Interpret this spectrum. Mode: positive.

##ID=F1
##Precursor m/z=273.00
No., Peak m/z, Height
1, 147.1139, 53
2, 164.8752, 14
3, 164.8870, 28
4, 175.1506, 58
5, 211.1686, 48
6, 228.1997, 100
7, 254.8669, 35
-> Reads as inorganic or metal-containing ion. This scan alone may not settle the call. Confidence 0.78. Eluted at 899 s.

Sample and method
Mass spectrometer: ABI Sciex 5600 TripleTOF
Run type: standard
Sample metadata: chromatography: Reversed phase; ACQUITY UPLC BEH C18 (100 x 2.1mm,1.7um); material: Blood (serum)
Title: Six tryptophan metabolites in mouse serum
